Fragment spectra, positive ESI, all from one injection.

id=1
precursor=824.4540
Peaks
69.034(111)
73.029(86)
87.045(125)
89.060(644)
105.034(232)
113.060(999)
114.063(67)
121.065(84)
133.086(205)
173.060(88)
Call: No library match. Formula: undetermined. Small ions: 89.060 C4H9O2+, 87.045 C4H7O2+, 73.029 C3H5O2+. RT = 16.8 min

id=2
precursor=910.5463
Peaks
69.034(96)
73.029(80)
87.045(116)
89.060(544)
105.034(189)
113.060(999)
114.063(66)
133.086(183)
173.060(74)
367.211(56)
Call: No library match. Formula: undetermined. Small ions: 89.060 C4H9O2+, 87.045 C4H7O2+, 73.029 C3H5O2+. RT = 17.0 min

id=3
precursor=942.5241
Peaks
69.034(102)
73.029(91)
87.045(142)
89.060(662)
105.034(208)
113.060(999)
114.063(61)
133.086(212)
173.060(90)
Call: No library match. Formula: undetermined. Small ions: 89.060 C4H9O2+, 87.045 C4H7O2+, 73.029 C3H5O2+. RT = 17.1 min

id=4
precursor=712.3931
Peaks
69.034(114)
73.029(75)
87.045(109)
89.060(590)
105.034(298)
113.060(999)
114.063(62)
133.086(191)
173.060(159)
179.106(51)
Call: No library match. Formula candidates: C36H58NO13+ 0.16. Small ions: 89.060 C4H9O2+, 87.045 C4H7O2+, 73.029 C3H5O2+. RT = 16.9 min

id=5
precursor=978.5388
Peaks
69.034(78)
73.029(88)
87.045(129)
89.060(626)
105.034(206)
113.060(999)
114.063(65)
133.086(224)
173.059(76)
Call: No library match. Formula: undetermined. Small ions: 89.060 C4H9O2+, 87.045 C4H7O2+, 73.029 C3H5O2+. RT = 16.9 min

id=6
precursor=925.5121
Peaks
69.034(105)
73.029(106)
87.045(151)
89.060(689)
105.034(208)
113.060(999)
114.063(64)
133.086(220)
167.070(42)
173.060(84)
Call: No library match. Formula: undetermined. Small ions: 89.060 C4H9O2+, 87.045 C4H7O2+, 73.029 C3H5O2+. RT = 17.0 min

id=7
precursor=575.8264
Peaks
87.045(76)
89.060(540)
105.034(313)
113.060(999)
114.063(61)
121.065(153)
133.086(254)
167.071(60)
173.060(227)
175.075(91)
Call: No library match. Formula: undetermined. Small ions: 89.060 C4H9O2+, 87.045 C4H7O2+. RT = 16.9 min

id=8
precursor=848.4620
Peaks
69.034(107) (C4H5O+)
73.029(79) (C3H5O2+)
87.045(119) (C4H7O2+)
89.060(586) (C4H9O2+)
105.034(219) (C7H5O+)
113.060(999) (C6H9O2+)
114.063(71)
133.086(186)
173.060(78)
175.076(47) (C11H11O2+)
Call: Best ion formula, uncertain: C41H70NO17+. Estimated probability 0.56. RT = 16.9 min

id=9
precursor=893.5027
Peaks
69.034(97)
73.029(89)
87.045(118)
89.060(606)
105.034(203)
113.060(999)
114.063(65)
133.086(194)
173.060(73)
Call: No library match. Formula: undetermined. Small ions: 89.060 C4H9O2+, 87.045 C4H7O2+, 73.029 C3H5O2+. RT = 16.9 min

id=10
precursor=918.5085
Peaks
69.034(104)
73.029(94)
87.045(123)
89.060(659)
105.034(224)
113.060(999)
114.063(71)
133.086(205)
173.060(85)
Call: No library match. Formula: undetermined. Small ions: 89.060 C4H9O2+, 87.045 C4H7O2+, 73.029 C3H5O2+. RT = 17.1 min

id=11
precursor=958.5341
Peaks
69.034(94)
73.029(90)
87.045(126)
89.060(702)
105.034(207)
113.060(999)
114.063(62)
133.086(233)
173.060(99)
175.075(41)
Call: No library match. Formula: undetermined. Small ions: 89.060 C4H9O2+, 87.045 C4H7O2+, 73.029 C3H5O2+. RT = 17.1 min

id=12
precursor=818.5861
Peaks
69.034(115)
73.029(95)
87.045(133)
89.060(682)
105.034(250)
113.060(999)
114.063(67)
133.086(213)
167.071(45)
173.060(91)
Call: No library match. Formula: undetermined. Small ions: 89.060 C4H9O2+, 87.045 C4H7O2+, 73.029 C3H5O2+. RT = 16.8 min

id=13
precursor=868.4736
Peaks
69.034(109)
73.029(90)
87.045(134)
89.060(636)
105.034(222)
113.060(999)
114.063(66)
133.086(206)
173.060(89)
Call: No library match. Formula: undetermined. Small ions: 89.060 C4H9O2+, 87.045 C4H7O2+, 73.029 C3H5O2+. RT = 16.9 min

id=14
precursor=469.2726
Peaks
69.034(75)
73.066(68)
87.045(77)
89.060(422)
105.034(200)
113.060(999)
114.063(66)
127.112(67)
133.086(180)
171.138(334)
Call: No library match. Formula: undetermined. Small ions: 89.060 C4H9O2+, 87.045 C4H7O2+. RT = 16.9 min

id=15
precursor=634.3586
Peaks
89.060(368)
105.034(270) (C7H5O+)
113.060(999) (C6H9O2+)
114.063(70)
133.086(235)
167.070(52) (C9H11O3+)
173.060(171)
175.075(85) (C11H11O2+)
Call: C34H52NO10+; most likely C34H48O10 as [M+NH4]+. No structure assigned. Estimated probability 0.79. RT = 17.0 min

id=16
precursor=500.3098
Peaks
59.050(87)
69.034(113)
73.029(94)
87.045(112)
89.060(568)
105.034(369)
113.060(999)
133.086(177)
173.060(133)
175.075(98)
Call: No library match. Formula candidates: C22H46NO11+ 0.12. Small ions: 89.060 C4H9O2+, 87.045 C4H7O2+, 73.029 C3H5O2+, 59.050 C3H7O+. RT = 17.0 min

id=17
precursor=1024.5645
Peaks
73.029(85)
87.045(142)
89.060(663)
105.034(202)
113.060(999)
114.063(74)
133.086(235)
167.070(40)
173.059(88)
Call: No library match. Formula: undetermined. Small ions: 89.060 C4H9O2+, 87.045 C4H7O2+, 73.029 C3H5O2+. RT = 16.9 min

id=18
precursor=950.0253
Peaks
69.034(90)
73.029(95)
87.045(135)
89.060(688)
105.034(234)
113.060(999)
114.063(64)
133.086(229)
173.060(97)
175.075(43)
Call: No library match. Formula: undetermined. Small ions: 89.060 C4H9O2+, 87.045 C4H7O2+, 73.029 C3H5O2+. RT = 17.0 min

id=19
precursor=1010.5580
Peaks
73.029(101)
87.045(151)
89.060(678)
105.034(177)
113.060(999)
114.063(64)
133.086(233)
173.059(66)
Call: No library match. Formula: undetermined. Small ions: 89.060 C4H9O2+, 87.045 C4H7O2+, 73.029 C3H5O2+. RT = 16.9 min

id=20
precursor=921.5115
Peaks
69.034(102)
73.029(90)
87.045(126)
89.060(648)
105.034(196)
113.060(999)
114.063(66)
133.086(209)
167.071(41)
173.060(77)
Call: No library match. Formula: undetermined. Small ions: 89.060 C4H9O2+, 87.045 C4H7O2+, 73.029 C3H5O2+. RT = 16.9 min

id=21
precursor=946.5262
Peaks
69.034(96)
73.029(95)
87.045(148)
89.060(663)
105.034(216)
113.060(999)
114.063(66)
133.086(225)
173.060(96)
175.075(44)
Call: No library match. Formula: undetermined. Small ions: 89.060 C4H9O2+, 87.045 C4H7O2+, 73.029 C3H5O2+. RT = 17.1 min

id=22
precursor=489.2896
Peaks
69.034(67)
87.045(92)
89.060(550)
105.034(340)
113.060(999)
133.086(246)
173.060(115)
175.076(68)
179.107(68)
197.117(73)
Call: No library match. Formula candidates: C28H41O7+ 0.12. Small ions: 89.060 C4H9O2+, 87.045 C4H7O2+. RT = 16.8 min

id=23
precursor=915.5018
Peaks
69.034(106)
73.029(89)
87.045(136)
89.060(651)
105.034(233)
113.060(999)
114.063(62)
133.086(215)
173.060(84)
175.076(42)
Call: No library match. Formula: undetermined. Small ions: 89.060 C4H9O2+, 87.045 C4H7O2+, 73.029 C3H5O2+. RT = 16.9 min

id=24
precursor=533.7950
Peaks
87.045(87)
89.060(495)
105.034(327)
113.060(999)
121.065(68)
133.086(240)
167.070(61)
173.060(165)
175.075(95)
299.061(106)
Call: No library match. Formula: undetermined. Small ions: 89.060 C4H9O2+, 87.045 C4H7O2+. RT = 17.0 min

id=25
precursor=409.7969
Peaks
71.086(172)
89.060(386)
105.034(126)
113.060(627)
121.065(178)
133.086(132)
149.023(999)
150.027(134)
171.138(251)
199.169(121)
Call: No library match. Formula: undetermined. Small ions: 89.060 C4H9O2+, 71.086 C5H11+. RT = 17.0 min

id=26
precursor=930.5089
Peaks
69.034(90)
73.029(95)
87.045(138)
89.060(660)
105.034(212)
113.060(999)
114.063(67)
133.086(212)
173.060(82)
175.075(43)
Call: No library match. Formula: undetermined. Small ions: 89.060 C4H9O2+, 87.045 C4H7O2+, 73.029 C3H5O2+. RT = 16.9 min

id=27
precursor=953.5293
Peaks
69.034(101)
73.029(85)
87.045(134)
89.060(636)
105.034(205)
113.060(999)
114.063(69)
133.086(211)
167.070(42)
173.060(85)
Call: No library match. Formula: undetermined. Small ions: 89.060 C4H9O2+, 87.045 C4H7O2+, 73.029 C3H5O2+. RT = 17.0 min

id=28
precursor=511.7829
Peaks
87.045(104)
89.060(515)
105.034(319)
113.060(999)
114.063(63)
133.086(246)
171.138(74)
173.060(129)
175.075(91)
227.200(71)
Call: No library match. Formula: undetermined. Small ions: 89.060 C4H9O2+, 87.045 C4H7O2+. RT = 17.0 min

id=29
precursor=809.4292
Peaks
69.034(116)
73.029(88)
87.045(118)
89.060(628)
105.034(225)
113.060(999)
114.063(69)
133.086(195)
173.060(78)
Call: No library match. Formula: undetermined. Small ions: 89.060 C4H9O2+, 87.045 C4H7O2+, 73.029 C3H5O2+. RT = 16.9 min

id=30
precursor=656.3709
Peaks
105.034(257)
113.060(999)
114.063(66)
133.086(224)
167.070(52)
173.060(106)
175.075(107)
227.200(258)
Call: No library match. Formula candidates: C44H50NO4+ 0.12. RT = 17.0 min

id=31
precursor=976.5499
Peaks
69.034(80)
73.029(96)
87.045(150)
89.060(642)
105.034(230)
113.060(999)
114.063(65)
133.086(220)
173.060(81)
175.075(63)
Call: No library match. Formula: undetermined. Small ions: 89.060 C4H9O2+, 87.045 C4H7O2+, 73.029 C3H5O2+. RT = 17.1 min

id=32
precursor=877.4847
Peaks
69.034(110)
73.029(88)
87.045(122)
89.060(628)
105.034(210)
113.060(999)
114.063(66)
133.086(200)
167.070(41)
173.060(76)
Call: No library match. Formula: undetermined. Small ions: 89.060 C4H9O2+, 87.045 C4H7O2+, 73.029 C3H5O2+. RT = 17.0 min

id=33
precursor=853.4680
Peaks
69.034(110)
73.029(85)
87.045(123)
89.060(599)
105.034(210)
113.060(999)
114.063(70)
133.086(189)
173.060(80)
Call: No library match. Formula: undetermined. Small ions: 89.060 C4H9O2+, 87.045 C4H7O2+, 73.029 C3H5O2+. RT = 17.0 min

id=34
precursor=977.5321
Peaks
69.034(82) (C4H5O+)
73.029(93) (C3H5O2+)
87.045(135) (C4H7O2+)
89.060(624)
105.034(205) (C7H5O+)
113.060(999) (C6H9O2+)
114.063(62)
133.086(225)
173.060(83)
Call: Best ion formula, uncertain: C50H73N8O12+. The call may need more than this one scan. Estimated probability 0.58. RT = 16.9 min.
Ranked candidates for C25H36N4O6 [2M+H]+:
- 15% CC(C)CC(N)C(=O)N1CCCC1C(=O)NC(Cc1ccc(O)cc1)C(=O)N1CCCC1C(=O)O
- 4% CCC(C)C(N)C(=O)N1CCCC1C(=O)NC(Cc1ccc(O)cc1)C(=O)N1CCCC1C(=O)O (in silico)
- 81% not listed

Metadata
Species: Theonella swinhoei
Mass spectrometer: Q Exactive
Strain: yellow chemotype
Data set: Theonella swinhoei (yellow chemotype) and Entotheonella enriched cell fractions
